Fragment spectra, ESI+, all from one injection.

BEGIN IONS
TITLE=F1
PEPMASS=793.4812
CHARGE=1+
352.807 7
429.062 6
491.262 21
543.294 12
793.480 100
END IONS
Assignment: Ion formula probably C45H71NaO8P+. This ion alone may not settle the call. Observed at 543 s.

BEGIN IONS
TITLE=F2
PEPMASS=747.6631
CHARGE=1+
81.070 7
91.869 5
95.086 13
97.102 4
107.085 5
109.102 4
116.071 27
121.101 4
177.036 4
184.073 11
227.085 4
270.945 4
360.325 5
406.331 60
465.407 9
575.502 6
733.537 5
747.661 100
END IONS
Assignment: By mass alone: 116.071 C5H10NO2+, 109.102 C8H13+, 107.085 C8H11+, 95.086 C7H11+, 81.070 C6H9+. No confident formula. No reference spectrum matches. Observed at 544 s.

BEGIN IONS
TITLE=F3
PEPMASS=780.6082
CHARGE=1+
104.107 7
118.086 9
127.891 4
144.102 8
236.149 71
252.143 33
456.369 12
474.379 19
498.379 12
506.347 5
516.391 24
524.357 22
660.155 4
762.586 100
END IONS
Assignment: By mass alone: 144.102 C7H14NO2+, 118.086 C5H12NO2+, 104.107 C5H14NO+. No confident formula. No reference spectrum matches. Observed at 550 s.

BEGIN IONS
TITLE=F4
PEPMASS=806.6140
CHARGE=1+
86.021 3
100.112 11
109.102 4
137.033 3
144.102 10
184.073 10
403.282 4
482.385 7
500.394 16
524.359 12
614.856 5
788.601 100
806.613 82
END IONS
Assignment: Losses from the precursor: H2O to 788.601. By mass alone: 144.102 C7H14NO2+, 100.112 C6H14N+. No confident formula. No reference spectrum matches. Observed at 540 s.

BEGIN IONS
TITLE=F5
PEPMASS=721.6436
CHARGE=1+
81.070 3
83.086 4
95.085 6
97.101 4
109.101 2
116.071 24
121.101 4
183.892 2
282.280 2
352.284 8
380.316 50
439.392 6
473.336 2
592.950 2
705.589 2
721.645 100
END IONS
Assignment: By mass alone: 121.101 C9H13+, 116.071 C5H10NO2+, 97.101 C7H13+, 95.085 C7H11+, 83.086 C6H11+. Candidate ion formulas, none certain: C44H85N2O5+ (77% of fragment height). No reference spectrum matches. Observed at 542 s.

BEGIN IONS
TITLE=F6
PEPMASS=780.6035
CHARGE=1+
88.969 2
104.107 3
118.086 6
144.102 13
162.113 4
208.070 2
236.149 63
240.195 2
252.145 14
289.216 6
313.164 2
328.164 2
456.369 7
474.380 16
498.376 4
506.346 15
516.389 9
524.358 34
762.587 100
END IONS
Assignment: By mass alone: 144.102 C7H14NO2+, 118.086 C5H12NO2+. No confident formula. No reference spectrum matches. Observed at 554 s.

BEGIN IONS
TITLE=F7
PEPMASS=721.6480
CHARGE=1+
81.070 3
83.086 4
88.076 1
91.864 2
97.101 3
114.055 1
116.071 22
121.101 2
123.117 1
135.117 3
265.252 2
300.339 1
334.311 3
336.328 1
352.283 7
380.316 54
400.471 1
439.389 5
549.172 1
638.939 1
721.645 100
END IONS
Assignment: By mass alone: 135.117 C10H15+, 116.071 C5H10NO2+, 97.101 C7H13+, 83.086 C6H11+. No confident formula. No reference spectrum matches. Observed at 554 s.

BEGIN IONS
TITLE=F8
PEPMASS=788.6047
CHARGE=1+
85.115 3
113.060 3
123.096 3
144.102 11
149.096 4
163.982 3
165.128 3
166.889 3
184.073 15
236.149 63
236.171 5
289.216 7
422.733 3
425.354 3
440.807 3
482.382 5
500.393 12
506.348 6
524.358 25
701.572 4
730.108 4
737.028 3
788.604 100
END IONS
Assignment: Ion formula probably C44H85NO8P+. The selected precursor is its M+2 isotope peak. Confidence 0.51. Observed at 550 s.

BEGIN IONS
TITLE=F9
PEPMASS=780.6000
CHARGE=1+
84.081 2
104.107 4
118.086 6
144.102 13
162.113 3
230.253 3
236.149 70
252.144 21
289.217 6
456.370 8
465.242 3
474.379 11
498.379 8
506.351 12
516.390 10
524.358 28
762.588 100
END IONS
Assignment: Losses from the precursor: H2O to 762.588. By mass alone: 144.102 C7H14NO2+, 118.086 C5H12NO2+. No confident formula. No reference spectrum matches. Observed at 554 s.

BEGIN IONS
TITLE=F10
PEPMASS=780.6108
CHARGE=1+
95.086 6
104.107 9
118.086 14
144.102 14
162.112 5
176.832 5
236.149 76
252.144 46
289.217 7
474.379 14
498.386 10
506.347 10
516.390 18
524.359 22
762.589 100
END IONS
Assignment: By mass alone: 144.102 C7H14NO2+, 118.086 C5H12NO2+, 104.107 C5H14NO+, 95.086 C7H11+. No confident formula. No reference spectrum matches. Observed at 551 s.

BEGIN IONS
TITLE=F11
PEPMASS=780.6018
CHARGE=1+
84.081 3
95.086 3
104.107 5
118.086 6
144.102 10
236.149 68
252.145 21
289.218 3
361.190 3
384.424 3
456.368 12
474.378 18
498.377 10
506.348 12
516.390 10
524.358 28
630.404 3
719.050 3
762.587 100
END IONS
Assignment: By mass alone: 144.102 C7H14NO2+, 118.086 C5H12NO2+, 104.107 C5H14NO+. No confident formula. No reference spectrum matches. Observed at 548 s.

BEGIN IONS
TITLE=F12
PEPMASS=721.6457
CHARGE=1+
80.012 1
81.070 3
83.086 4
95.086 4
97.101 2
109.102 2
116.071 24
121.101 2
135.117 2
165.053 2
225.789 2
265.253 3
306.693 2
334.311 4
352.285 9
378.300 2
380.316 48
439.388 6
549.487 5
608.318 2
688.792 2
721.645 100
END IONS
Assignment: By mass alone: 116.071 C5H10NO2+, 95.086 C7H11+, 83.086 C6H11+, 81.070 C6H9+. Candidate ion formulas, none certain: C44H85N2O5+ (81% of fragment height). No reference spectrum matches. Observed at 541 s.

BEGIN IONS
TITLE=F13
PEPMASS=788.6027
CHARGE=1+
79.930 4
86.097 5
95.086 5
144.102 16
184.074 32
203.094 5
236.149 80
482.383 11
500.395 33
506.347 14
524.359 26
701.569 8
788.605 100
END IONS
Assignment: By mass alone: 144.102 C7H14NO2+, 95.086 C7H11+, 86.097 C5H12N+. No confident formula. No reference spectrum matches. Observed at 552 s.

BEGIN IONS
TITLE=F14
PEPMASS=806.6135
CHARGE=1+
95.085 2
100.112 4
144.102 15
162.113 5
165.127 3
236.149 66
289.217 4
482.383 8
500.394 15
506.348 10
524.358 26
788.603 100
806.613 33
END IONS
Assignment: Losses from the precursor: H2O to 788.603. By mass alone: 162.113 C7H16NO3+, 144.102 C7H14NO2+. No confident formula. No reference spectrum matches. Observed at 546 s.

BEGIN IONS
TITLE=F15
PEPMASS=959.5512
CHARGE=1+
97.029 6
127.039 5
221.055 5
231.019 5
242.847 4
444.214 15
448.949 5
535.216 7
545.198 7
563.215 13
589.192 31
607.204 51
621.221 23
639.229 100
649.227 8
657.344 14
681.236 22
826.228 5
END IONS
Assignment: By mass alone: 127.039 C6H7O3+, 97.029 C5H5O2+. No confident formula. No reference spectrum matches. Observed at 539 s.

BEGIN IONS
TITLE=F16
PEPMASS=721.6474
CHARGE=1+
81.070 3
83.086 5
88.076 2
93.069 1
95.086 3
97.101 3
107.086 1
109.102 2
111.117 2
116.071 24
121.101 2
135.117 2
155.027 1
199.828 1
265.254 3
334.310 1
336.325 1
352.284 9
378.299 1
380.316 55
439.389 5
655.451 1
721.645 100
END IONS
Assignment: By mass alone: 116.071 C5H10NO2+, 97.101 C7H13+, 95.086 C7H11+, 83.086 C6H11+, 81.070 C6H9+. Candidate ion formulas, none certain: C44H85N2O5+ (93% of fragment height). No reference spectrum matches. Observed at 552 s.

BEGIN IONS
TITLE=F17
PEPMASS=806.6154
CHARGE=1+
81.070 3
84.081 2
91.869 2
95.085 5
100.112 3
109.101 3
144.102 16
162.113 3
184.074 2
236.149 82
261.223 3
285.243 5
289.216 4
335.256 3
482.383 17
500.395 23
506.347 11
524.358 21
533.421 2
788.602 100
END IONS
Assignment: By mass alone: 144.102 C7H14NO2+, 95.085 C7H11+. No confident formula. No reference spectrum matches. Observed at 557 s.

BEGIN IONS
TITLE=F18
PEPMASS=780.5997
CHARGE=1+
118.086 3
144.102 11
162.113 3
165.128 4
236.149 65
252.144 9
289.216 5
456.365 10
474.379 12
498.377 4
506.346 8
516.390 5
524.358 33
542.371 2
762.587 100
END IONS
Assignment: Losses from the precursor: H2O to 762.587. By mass alone: 144.102 C7H14NO2+. No confident formula. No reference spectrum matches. Observed at 539 s.

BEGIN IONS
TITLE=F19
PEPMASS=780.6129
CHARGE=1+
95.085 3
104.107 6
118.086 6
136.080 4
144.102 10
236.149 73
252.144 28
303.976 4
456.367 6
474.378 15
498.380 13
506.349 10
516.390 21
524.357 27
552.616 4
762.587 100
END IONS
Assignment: By mass alone: 144.102 C7H14NO2+, 118.086 C5H12NO2+, 104.107 C5H14NO+. No confident formula. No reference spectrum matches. Observed at 552 s.

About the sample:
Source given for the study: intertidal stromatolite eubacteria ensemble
Mass spectrometer: Q Exactive
Preparation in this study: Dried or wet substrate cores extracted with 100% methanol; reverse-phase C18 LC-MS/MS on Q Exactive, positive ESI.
Run details: material: stromatolite substrate core; extract: methanol (100%); method: C18 reverse phase, positive ESI, Q Exactive; time: day 1; setting: Middle of pool; core depth: bottom
Title: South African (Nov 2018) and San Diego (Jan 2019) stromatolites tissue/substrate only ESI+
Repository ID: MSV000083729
